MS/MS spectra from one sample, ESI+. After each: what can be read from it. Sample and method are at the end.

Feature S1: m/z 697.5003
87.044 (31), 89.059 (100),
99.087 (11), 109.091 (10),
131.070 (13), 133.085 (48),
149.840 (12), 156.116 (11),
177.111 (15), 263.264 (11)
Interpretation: No confident formula. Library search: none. Retention time: 123 s. Collision energy 35.

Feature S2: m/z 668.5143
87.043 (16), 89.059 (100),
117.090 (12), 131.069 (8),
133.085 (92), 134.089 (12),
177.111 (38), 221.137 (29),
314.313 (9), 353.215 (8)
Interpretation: No confident formula. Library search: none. Retention time: 124 s. Collision energy 35.

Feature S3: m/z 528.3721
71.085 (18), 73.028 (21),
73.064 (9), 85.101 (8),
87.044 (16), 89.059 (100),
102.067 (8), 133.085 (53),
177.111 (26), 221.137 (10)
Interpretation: Likely multiply charged ion. Another ion of the same compound would help confirm this. The spectrum may be mixed. Retention time: 125 s. Collision energy 35.

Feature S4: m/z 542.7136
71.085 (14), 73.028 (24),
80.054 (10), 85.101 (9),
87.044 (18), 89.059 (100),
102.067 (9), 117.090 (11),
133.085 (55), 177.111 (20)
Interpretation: No confident formula. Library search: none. The spectrum may be mixed. Retention time: 125 s. Collision energy 35.

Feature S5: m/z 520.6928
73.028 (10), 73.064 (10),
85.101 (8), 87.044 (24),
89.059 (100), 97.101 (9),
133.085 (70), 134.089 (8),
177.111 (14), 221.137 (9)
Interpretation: No confident formula. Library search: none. Retention time: 126 s. Collision energy 35.

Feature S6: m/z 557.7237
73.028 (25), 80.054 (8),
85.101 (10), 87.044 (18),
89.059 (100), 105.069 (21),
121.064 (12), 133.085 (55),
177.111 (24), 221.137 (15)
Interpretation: No confident formula. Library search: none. The spectrum may be mixed. Retention time: 126 s. Collision energy 35.

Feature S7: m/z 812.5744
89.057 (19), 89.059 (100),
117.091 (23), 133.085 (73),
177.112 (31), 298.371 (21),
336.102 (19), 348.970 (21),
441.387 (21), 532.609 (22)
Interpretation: No confident formula. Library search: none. Retention time: 127 s. Collision energy 35.

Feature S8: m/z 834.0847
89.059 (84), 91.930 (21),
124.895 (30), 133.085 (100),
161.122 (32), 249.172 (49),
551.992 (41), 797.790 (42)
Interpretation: No confident formula. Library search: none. Retention time: 128 s. Collision energy 35.

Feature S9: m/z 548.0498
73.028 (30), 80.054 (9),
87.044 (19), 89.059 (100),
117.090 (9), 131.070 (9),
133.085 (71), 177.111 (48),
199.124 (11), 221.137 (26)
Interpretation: No confident formula. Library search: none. The spectrum may be mixed. Retention time: 129 s. Collision energy 35.

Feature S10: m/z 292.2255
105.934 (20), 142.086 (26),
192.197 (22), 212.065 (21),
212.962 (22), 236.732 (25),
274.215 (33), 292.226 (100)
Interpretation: Ion formula probably C18H30NO2+. Retention time: 130 s. Collision energy 35.

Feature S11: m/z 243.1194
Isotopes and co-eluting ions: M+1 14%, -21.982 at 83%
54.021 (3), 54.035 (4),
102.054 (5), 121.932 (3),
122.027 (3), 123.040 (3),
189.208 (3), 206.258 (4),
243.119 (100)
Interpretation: Composition C10H20NaO5+; not identified further. Another ion of the same compound would help confirm this. Retention time: 130 s. Collision energy 35.

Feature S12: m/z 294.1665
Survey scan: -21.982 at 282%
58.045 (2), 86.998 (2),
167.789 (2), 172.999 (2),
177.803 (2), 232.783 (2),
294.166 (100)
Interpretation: Composition C14H25NNaO4+; not identified further. Another ion of the same compound would help confirm this. Retention time: 132 s. Collision energy 35.

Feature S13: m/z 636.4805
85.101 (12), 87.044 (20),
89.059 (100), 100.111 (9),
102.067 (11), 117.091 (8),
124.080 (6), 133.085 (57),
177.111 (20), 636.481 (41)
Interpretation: No confident formula. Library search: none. The spectrum may be mixed. Retention time: 132 s. Collision energy 35.

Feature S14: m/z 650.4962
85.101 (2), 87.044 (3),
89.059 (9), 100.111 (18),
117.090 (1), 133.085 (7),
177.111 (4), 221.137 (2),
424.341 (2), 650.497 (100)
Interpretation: No confident formula. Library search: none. The spectrum may be mixed. Retention time: 132 s. Collision energy 35.

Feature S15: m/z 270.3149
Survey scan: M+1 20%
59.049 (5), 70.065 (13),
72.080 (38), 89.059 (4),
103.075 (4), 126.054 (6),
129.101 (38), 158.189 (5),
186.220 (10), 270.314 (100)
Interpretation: Ion formula probably C18H40N+. May be an in-source fragment. Retention time: 135 s. Collision energy 35.

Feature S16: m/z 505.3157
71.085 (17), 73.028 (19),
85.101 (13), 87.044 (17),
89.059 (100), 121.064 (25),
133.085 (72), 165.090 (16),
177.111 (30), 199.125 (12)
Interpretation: No confident formula. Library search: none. The spectrum may be mixed. Retention time: 135 s. Collision energy 35.

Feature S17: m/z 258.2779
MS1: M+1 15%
58.065 (100) <C3H8N+>, 59.068 (23),
72.080 (8) <C4H10N+>, 165.104 (8),
229.221 (8), 241.271 (9),
252.269 (7)
Interpretation: Ion formula probably C16H36NO+. Retention time: 140 s. Collision energy 35.

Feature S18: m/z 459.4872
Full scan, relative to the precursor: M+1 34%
96.009 (2), 230.247 (100) <C14H32NO+>,
306.144 (2), 318.814 (2),
323.161 (2), 325.396 (2),
394.929 (2), 459.488 (3) <C28H63N2O2+ (precursor)>
Interpretation: Ion formula probably C28H63N2O2+. This scan alone may not settle the call. Retention time: 144 s. Collision energy 35.

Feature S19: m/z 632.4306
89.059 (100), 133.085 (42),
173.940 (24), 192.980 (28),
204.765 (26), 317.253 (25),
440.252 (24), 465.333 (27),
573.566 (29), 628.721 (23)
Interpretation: No confident formula. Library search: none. Retention time: 144 s. Collision energy 35.

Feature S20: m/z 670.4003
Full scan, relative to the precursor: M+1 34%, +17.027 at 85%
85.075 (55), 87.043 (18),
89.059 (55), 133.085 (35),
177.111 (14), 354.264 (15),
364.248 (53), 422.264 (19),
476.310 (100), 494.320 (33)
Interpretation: No confident formula. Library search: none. Retention time: 145 s. Collision energy 35.

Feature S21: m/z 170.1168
54.004 (28), 55.054 (100) <C4H7+>,
64.071 (26), 71.069 (26),
79.054 (25) <C6H7+>, 83.085 (36) <C6H11+>,
93.057 (35) <C6H7N+•>, 97.101 (63) <C7H13+>,
124.111 (35) <C8H14N+>, 125.095 (30) <C8H13O+>
Interpretation: C9H16NO2+; most likely C9H15NO2 as [M+H]+. No structure assigned. Retention time: 146 s. Collision energy 35.

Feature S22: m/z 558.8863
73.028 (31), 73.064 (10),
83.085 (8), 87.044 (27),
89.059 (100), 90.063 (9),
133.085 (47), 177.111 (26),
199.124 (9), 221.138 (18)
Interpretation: No confident formula. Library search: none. The spectrum may be mixed. Retention time: 146 s. Collision energy 35.

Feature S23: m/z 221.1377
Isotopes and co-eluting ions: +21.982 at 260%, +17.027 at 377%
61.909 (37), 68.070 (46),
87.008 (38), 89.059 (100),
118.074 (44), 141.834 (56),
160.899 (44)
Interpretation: C10H21O5+; most likely C10H20O5 as [M+H]+. No structure assigned. Some main peaks are unassigned, so the spectrum may be mixed. Retention time: 153 s. Collision energy 35.

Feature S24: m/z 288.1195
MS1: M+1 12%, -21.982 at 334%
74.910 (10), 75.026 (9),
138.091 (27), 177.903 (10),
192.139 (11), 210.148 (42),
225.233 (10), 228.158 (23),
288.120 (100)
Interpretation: Composition C14H19NNaO4+; not identified further. Another ion of the same compound would help confirm this. Retention time: 154 s. Collision energy 35.

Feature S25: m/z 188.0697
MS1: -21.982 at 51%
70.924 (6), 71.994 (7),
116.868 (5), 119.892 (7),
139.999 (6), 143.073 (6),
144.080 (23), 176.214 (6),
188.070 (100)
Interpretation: Ion formula probably C11H10NO2+. Retention time: 155 s. Collision energy 35.

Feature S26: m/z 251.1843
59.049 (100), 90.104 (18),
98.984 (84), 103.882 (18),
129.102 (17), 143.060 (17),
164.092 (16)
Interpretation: No confident formula. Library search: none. The spectrum may be mixed. Retention time: 155 s. Collision energy 35.

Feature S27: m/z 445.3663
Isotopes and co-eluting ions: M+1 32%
69.069 (30) <C5H9+>, 73.028 (21) <C3H5O2+>,
89.059 (86), 95.049 (39) <C6H7O+>,
95.085 (14) <C7H11+>, 97.064 (16) <C6H9O+>,
113.059 (100) <C6H9O2+>, 133.085 (51),
177.112 (21), 233.225 (15) <C17H29+>
Interpretation: Ion formula probably C29H49O3+. This scan alone may not settle the call. Retention time: 159 s. Collision energy 35.

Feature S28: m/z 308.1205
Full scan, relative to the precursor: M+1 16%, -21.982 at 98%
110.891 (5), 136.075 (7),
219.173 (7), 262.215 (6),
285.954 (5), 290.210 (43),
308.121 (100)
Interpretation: Composition C12H19N3NaO5+; not identified further. Another ion of the same compound would help confirm this. Retention time: 159 s. Collision energy 35.

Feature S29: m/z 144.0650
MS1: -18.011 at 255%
56.049 (15) <C3H6N+>, 60.080 (10) <C3H10N+>,
71.078 (5), 84.044 (100) <C4H6NO+>,
98.096 (10), 144.065 (10) <C6H10NO3+ (precursor)>
Interpretation: C6H10NO3+; most likely C6H9NO3 as [M+H]+. No structure assigned. Retention time: 164 s. Collision energy 35.

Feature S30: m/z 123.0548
53.038 (9) <C4H5+>, 59.018 (2),
80.049 (73) <C5H6N+>, 92.987 (3),
94.028 (2), 95.060 (6) <C5H7N2+>,
96.044 (23) <C5H6NO+>, 117.060 (2),
123.055 (100) <C6H7N2O+ (precursor)>
Interpretation: Likely Nicotinamide, NC(=O)c1cccnc1 (C6H6N2O, [M+H]+). Class: Pyridines and derivatives. Retention time: 165 s. Collision energy 35.
Structure candidates for C6H6N2O [M+H]+, most likely first: Nicotinamide, NC(=O)c1cccnc1, p=0.89; Isonicotinamide, NC(=O)c1ccncc1, p=0.04; other, p=0.07

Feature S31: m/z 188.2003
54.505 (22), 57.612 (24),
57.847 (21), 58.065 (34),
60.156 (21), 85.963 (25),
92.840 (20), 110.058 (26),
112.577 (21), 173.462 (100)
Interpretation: C11H26NO+; most likely C11H25NO as [M+H]+. No structure assigned. Some main peaks are unassigned, so the spectrum may be mixed. Retention time: 166 s. Collision energy 35.

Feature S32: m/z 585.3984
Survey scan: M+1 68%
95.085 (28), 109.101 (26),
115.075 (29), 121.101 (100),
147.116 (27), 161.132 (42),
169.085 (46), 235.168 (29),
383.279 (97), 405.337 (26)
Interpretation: Tentative formulas, best first: C33H53N4O5+ 0.42. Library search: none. Retention time: 167 s. Collision energy 35.

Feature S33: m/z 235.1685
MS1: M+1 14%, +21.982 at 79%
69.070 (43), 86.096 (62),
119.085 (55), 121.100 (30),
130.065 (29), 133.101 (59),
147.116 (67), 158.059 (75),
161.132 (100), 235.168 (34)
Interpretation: No confident formula. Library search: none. Retention time: 169 s. Collision energy 35.

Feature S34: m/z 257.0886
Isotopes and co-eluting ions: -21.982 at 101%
70.065 (25) <C4H8N+>, 91.865 (12),
110.889 (13), 116.070 (26) <C5H10NO2+>,
190.008 (11), 203.038 (14),
257.088 (100) <C12H14N2NaO3+ (precursor)>
Interpretation: Tentatively Bacilsubteramide A, CC(=O)NCCC1(O)C(=O)Nc2ccccc21 (C12H14N2O3, [M+Na]+). Another ion of the same compound would help confirm this. Retention time: 172 s. Collision energy 35.

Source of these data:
Sample origin: Homo sapiens
Mass spectrometer: Obitrap ID-X Tribrid
Study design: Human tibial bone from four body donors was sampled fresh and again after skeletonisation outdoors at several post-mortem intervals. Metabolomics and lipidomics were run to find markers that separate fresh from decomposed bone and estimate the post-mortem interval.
Material: tibial bone
Time: 790 days post-mortem
Decomposition stage: Skeletonised
Clinical group: deceased body donor
Method: HILIC, positive ESI, metabolomics
Dataset: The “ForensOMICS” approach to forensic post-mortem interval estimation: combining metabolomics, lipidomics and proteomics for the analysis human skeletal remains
